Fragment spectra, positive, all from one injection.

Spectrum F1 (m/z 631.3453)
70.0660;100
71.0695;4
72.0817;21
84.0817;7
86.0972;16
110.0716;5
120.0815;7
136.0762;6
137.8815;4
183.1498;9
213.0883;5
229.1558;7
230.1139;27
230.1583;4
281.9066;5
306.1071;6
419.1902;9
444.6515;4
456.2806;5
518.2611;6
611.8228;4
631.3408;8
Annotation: Ion formula probably C29H48N6NaO8+. Another ion of the same compound would help confirm this. Estimated probability 0.74. RT 10.7 min.
Fragment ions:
70.0660: C4H8N+
72.0817: C4H10N+
84.0817: C5H10N+
86.0972: C5H12N+
110.0716: C5H8N3+
120.0815: C8H10N+
136.0762: C8H10NO+
183.1498: C10H19N2O+
229.1558: C11H21N2O3+
230.1139: C9H16N3O4+
306.1071: C12H17N3NaO5+
419.1902: C15H27N6O8+
456.2806: C19H39N5NaO6+ (loss of C10H9NO2)
518.2611: C23H37N5NaO7+ (loss of C6H11NO)
631.3408: C29H48N6NaO8+ (precursor)

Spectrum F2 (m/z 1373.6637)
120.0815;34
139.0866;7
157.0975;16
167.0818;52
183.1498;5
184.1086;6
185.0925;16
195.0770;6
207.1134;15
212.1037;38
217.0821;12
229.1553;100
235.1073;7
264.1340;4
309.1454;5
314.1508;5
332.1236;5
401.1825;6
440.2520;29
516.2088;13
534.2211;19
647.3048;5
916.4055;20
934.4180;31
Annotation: By mass alone: 167.0818 C8H11N2O2+, 157.0975 C7H13N2O2+, 120.0815 C8H10N+. RT 10.6 min.

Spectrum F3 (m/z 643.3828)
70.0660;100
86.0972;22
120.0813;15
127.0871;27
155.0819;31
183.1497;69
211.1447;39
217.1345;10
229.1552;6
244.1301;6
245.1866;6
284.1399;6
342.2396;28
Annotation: [M+H]+ of C33H50N6O7; a weak lead is CCC(C)C(NC(=O)C1CCCN1C(=O)C(Cc1ccccc1)NC(=O)C1CCCN1C(=O)CN)C(=O)NC(CC(C)C)C(=O)O or something close to it. Estimated probability 0.51. RT 10.6 min.
Candidates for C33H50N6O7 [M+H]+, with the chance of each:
CCC(C)C(NC(=O)C(NC(=O)C1CCCN1C(=O)C(Cc1ccccc1)NC(=O)C1CCCN1C(=O)CN)C(C)CC)C(=O)O: 0.20
CCC(C)C(NC(=O)C1CCCN1C(=O)C(Cc1ccccc1)NC(=O)C1CCCN1C(=O)CN)C(=O)NC(CC(C)C)C(=O)O: 0.08
other: 0.72
Fragment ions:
70.0660: C4H8N+
86.0972: C5H12N+
120.0813: C8H10N+
127.0871: C6H11N2O+
155.0819: C7H11N2O2+
183.1497: C10H19N2O+
211.1447: C11H19N2O2+
217.1345: C13H17N2O+
229.1552: C11H21N2O3+
244.1301: C10H18N3O4+
245.1866: C12H25N2O3+
284.1399: C16H18N3O2+
342.2396: C17H32N3O4+

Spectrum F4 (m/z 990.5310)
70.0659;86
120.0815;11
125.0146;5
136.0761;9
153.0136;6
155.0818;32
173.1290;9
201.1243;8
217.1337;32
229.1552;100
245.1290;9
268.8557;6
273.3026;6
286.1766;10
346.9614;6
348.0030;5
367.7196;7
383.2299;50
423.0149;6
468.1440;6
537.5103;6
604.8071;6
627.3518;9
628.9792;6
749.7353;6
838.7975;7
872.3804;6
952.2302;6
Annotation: Likely formula C50H71N9O12 ([M+H]+, ion C50H72N9O12+). Estimated probability 0.87. RT 10.7 min.
Fragment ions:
70.0659: C4H8N+
120.0815: C8H10N+
136.0761: C8H10NO+
155.0818: C7H11N2O2+
173.1290: C8H17N2O2+
201.1243: C9H17N2O3+
217.1337: C13H17N2O+
229.1552: C11H21N2O3+
245.1290: C14H17N2O2+
273.3026: C15H37N4+
286.1766: C13H24N3O4+

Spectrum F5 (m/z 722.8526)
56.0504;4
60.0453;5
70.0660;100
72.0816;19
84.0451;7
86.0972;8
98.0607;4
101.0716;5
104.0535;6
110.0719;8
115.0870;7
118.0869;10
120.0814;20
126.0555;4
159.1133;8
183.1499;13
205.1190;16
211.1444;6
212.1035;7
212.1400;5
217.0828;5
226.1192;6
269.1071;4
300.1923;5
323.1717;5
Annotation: By mass alone: 159.1133 C7H15N2O2+, 120.0814 C8H10N+, 118.0869 C5H12NO2+, 115.0870 C5H11N2O+, 110.0719 C5H8N3+, 86.0972 C5H12N+, 84.0451 C4H6NO+. RT 10.7 min.

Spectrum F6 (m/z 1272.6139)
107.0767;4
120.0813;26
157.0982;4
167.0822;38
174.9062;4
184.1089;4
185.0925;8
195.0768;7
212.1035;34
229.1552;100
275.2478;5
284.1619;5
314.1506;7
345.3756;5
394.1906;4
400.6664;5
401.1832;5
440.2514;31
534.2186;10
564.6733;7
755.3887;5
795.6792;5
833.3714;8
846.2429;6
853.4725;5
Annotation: By mass alone: 167.0822 C8H11N2O2+, 120.0813 C8H10N+. RT 10.6 min.

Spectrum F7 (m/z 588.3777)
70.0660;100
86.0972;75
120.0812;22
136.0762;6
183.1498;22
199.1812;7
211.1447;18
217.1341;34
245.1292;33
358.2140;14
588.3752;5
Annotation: [M+H]+ of C31H49N5O6; a weak lead is CCC(C)C(NC(=O)C1CCCN1C(=O)C(N)Cc1ccccc1)C(=O)NC(CC(C)C)C(=O)NC(C(=O)O)C(C)C or something close to it. Estimated probability 0.53. RT 10.6 min.
Candidates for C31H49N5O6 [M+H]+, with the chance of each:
CCC(C)C(NC(=O)C(NC(=O)C1CCCN1C(=O)C(N)Cc1ccccc1)C(C)CC)C(=O)NC(C(=O)O)C(C)C: 0.30
CCC(C)C(NC(=O)C1CCCN1C(=O)C(N)Cc1ccccc1)C(=O)NC(CC(C)C)C(=O)NC(C(=O)O)C(C)C: 0.08
other: 0.62
Fragment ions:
70.0660: C4H8N+
86.0972: C5H12N+
120.0812: C8H10N+
136.0762: C8H10NO+
183.1498: C10H19N2O+
199.1812: C11H23N2O+
211.1447: C11H19N2O2+
217.1341: C13H17N2O+
245.1292: C14H17N2O2+
358.2140: C20H28N3O3+
588.3752: C31H50N5O6+ (precursor)

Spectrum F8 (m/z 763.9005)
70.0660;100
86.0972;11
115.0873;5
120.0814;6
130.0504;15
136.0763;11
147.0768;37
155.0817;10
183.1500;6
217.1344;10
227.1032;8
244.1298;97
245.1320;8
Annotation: By mass alone: 155.0817 C7H11N2O2+, 147.0768 C5H11N2O3+, 136.0763 C8H10NO+, 130.0504 C5H8NO3+, 120.0814 C8H10N+, 115.0873 C5H11N2O+, 86.0972 C5H12N+. RT 10.6 min.

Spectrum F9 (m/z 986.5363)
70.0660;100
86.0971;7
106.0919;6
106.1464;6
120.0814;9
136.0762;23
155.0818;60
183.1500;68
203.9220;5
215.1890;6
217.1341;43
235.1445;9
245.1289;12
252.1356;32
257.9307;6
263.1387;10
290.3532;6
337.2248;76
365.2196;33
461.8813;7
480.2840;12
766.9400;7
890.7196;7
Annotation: [M+H]+ of C51H71N9O11; a weak lead is CCC(C)C(NC(=O)C1CCCN1C(=O)CNC(=O)C1CCCN1C(=O)C(Cc1ccccc1)NC(=O)C1CCCN1C(=O)C(Cc1ccc(O)cc1)NC(=O)C(N)C(C)C)C(=O)N1CCCC1C(=O)O or something close to it. Estimated probability 0.52. RT 10.6 min.
Candidates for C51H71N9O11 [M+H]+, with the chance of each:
CCC(C)C(NC(=O)C1CCCN1C(=O)CNC(=O)C1CCCN1C(=O)C(Cc1ccccc1)NC(=O)C1CCCN1C(=O)C(Cc1ccc(O)cc1)NC(=O)C(N)C(C)C)C(=O)N1CCCC1C(=O)O: 0.35
other: 0.65
Fragment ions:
70.0660: C4H8N+
86.0971: C5H12N+
120.0814: C8H10N+
136.0762: C8H10NO+
155.0818: C7H11N2O2+
183.1500: C10H19N2O+
217.1341: C13H17N2O+
235.1445: C13H19N2O2+
245.1289: C14H17N2O2+
252.1356: C12H18N3O3+
263.1387: C12H17N5O2+•
337.2248: C17H29N4O3+
365.2196: C18H29N4O4+

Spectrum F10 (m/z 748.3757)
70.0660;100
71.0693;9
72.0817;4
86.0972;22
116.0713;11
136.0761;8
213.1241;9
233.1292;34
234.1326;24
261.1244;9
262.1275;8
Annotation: Ion formula probably C39H51N6O9+. What was isolated is the M+1 isotope of that ion. Estimated probability 0.50. RT 10.7 min.

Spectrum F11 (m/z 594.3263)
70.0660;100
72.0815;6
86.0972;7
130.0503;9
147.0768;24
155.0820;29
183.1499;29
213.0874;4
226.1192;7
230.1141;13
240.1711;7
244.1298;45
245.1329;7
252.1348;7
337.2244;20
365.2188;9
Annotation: [M+H]+ of C27H43N7O8; a weak lead is CCC(C)C(NC(=O)C1CCCN1C(=O)CNC(=O)C1CCCN1)C(=O)N1CCCC1C(=O)NC(CC(N)=O)C(=O)O or something close to it. Estimated probability 0.52. RT 10.7 min.
Candidates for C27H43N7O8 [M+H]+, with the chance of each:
CCC(C)C(NC(=O)C1CCCN1C(=O)CNC(=O)C1CCCN1)C(=O)N1CCCC1C(=O)NC(CC(N)=O)C(=O)O: 0.34
other: 0.66
Fragment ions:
70.0660: C4H8N+
72.0815: C4H10N+
86.0972: C5H12N+
130.0503: C5H8NO3+
147.0768: C5H11N2O3+
155.0820: C7H11N2O2+
183.1499: C10H19N2O+
213.0874: C9H13N2O4+
226.1192: C10H16N3O3+
230.1141: C9H16N3O4+
240.1711: C12H22N3O2+
244.1298: C10H18N3O4+
252.1348: C12H18N3O3+

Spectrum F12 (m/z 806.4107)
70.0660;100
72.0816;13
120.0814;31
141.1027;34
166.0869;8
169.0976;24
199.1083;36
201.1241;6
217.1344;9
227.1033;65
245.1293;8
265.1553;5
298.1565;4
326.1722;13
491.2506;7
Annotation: [M+H]+ of C41H55N7O10; a weak lead is CC(N)C(=O)N1CCCC1C(=O)NC(Cc1ccccc1)C(=O)N1CCCC1C(=O)NC(CCC(=O)O)C(=O)NC(C(=O)NC(Cc1ccccc1)C(=O)O)C(C)C or something close to it. Estimated probability 0.69. RT 10.6 min.
Candidates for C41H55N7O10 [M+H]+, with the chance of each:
CC(N)C(=O)N1CCCC1C(=O)NC(Cc1ccccc1)C(=O)N1CCCC1C(=O)NC(CCC(=O)O)C(=O)NC(C(=O)NC(Cc1ccccc1)C(=O)O)C(C)C: 0.69
other: 0.31
Fragment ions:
70.0660: C4H8N+
72.0816: C4H10N+
120.0814: C8H10N+
141.1027: C7H13N2O+
166.0869: C9H12NO2+
169.0976: C8H13N2O2+
199.1083: C9H15N2O3+
201.1241: C9H17N2O3+
217.1344: C13H17N2O+
227.1033: C10H15N2O4+
245.1293: C14H17N2O2+
265.1553: C14H21N2O3+
298.1565: C17H20N3O2+
326.1722: C15H24N3O5+

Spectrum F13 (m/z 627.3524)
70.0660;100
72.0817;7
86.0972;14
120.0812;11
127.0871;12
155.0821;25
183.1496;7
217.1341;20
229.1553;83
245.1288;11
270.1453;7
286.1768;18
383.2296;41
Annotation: Likely Isoleucine, L-prolyl-phenylalanyl-prolylglycyl-prolyl-, CCC(C)C(NC(=O)C1CCCN1C(=O)CNC(=O)C1CCCN1C(=O)C(Cc1ccccc1)NC(=O)C1CCCN1)C(=O)O or a close isomer (C32H46N6O7, [M+H]+). Likely class: Polypeptides. Estimated probability 0.74. RT 10.7 min.
Candidates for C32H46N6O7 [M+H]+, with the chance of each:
Isoleucine, L-prolyl-phenylalanyl-prolylglycyl-prolyl-, CCC(C)C(NC(=O)C1CCCN1C(=O)CNC(=O)C1CCCN1C(=O)C(Cc1ccccc1)NC(=O)C1CCCN1)C(=O)O: 0.74
other: 0.26
Fragment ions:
70.0660: C4H8N+
72.0817: C4H10N+
86.0972: C5H12N+
120.0812: C8H10N+
127.0871: C6H11N2O+
155.0821: C7H11N2O2+
183.1496: C10H19N2O+
217.1341: C13H17N2O+
229.1553: C11H21N2O3+
245.1288: C14H17N2O2+
270.1453: C12H20N3O4+
286.1768: C13H24N3O4+
383.2296: C18H31N4O5+

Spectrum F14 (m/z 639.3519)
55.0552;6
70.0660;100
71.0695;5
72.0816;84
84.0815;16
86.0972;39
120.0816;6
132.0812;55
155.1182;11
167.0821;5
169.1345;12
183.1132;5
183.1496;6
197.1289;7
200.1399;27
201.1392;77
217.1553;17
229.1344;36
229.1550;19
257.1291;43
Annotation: Likely formula C33H46N6O7 ([M+H]+, ion C33H47N6O7+). A better scan would help confirm this. Estimated probability 0.90. RT 10.6 min.
Fragment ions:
55.0552: C4H7+
70.0660: C4H8N+
72.0816: C4H10N+
84.0815: C5H10N+
86.0972: C5H12N+
120.0816: C8H10N+
132.0812: C9H10N+
155.1182: C8H15N2O+
167.0821: C8H11N2O2+
169.1345: C9H17N2O+
183.1132: C9H15N2O2+
183.1496: C10H19N2O+
197.1289: C10H17N2O2+
200.1399: C9H18N3O2+
201.1392: C13H17N2+
217.1553: C10H21N2O3+
229.1344: C14H17N2O+
229.1550: C11H21N2O3+
257.1291: C15H17N2O2+

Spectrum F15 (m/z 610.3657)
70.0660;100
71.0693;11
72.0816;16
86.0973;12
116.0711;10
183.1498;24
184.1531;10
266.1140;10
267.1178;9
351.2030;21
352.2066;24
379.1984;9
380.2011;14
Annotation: Ion formula probably C29H49N6O8+. What was isolated is the M+1 isotope of that ion. Estimated probability 0.60. RT 10.7 min.

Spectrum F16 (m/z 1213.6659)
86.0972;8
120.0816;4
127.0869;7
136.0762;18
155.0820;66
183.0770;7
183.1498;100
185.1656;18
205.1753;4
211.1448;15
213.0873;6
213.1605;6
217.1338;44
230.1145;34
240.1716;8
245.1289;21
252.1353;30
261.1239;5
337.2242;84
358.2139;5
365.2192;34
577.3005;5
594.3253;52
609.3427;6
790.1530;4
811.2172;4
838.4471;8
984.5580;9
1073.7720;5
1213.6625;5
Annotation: [M+H]+ of C61H88N12O14; a weak lead is CCC(C)C(NC(=O)C1CCCN1C(=O)CNC(=O)C1CCCN1C(=O)C(Cc1ccccc1)NC(=O)C1CCCN1C(=O)C(Cc1ccc(O)cc1)NC(=O)C(NC(=O)C(N)CC(C)C)C(C)C)C(=O)N1CCCC1C(=O)NC(CC(N)=O)C(=O)O or something close to it. Estimated probability 0.51. RT 10.7 min.
Candidates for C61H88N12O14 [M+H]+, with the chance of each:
CCC(C)C(NC(=O)C1CCCN1C(=O)CNC(=O)C1CCCN1C(=O)C(Cc1ccccc1)NC(=O)C1CCCN1C(=O)C(Cc1ccc(O)cc1)NC(=O)C(NC(=O)C(N)CC(C)C)C(C)C)C(=O)N1CCCC1C(=O)NC(CC(N)=O)C(=O)O: 0.29
other: 0.71
Fragment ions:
86.0972: C5H12N+
120.0816: C8H10N+
127.0869: C6H11N2O+
136.0762: C8H10NO+
155.0820: C7H11N2O2+
183.0770: C8H11N2O3+
183.1498: C10H19N2O+
185.1656: C10H21N2O+
211.1448: C11H19N2O2+
213.0873: C9H13N2O4+
213.1605: C11H21N2O2+
217.1338: C13H17N2O+
230.1145: C9H16N3O4+
240.1716: C12H22N3O2+
245.1289: C14H17N2O2+
252.1353: C12H18N3O3+
261.1239: C14H17N2O3+
358.2139: C20H28N3O3+
1213.6625: C61H89N12O14+ (precursor)

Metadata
Organism or sample type: Pseudomonas fluorescens
MS platform: Q Exactive
Preparation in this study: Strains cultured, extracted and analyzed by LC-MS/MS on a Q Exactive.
This injection: strain: FW300-N2E3
Data set: Tiny Earth JGI strains Batch 1
Tags: Tiny Earth, JGI, Antibiotic Discovery
Repository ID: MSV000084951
